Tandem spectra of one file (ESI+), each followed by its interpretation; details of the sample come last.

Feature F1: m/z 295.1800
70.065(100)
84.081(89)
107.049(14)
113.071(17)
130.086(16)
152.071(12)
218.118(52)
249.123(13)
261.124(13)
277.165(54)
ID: Low-mass fragments fit 130.086 C6H12NO2+, 113.071 C5H9N2O+, 107.049 C7H7O+, 84.081 C5H10N+, 70.065 C4H8N+. Observed at 0.7 min.

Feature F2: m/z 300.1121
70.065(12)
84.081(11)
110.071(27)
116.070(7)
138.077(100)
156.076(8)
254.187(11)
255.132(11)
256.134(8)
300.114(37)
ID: Best ion formula, uncertain: C11H18N5O3S+. This scan alone may not settle the call. Confidence 0.73. Observed at 0.7 min.
Ranked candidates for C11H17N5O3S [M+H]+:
  CSCC1OC(n2cnc3c2NCN=C3N)C(O)C1O (in silico): 12%
  not listed: 88%
Fragment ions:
  m/z 70.065 C4H8N+
  m/z 84.081 C5H10N+
  m/z 110.071 C5H8N3+ loss of C6H10N2O3S
  m/z 116.070 C5H10NO2+ loss of C6H8N4OS
  m/z 138.077 C5H8N5+ loss of C6H10O3S
  m/z 156.076 C6H10N3O2+ loss of C5H8N2OS
  m/z 255.132 C10H17N5O3+•
  m/z 300.114 C11H18N5O3S+ precursor

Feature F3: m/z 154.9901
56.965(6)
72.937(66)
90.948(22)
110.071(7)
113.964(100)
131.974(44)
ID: Reads as inorganic or metal-containing ion. Confidence 0.80. Observed at 0.7 min.

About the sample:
Species: Mus musculus
Mass spectrometer: Q Exactive
Study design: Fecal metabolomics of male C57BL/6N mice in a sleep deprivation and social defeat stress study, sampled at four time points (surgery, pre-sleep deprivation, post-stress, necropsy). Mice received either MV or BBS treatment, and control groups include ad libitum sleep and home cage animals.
Run details: latitude and longitude as deposited: 42.06 N, 87.67 W; method: C18 reverse phase, positive mode, Q Exactive; treatment: BBS (control); time: post stress; sleep: ad libitum; strain: C57BL/6N; extract: methanol-water (1:1); material: stool
Dataset: ONR Primary - Stool
Tags: sleep, GNPS, ONR, Stool, Metabolomics
Accession: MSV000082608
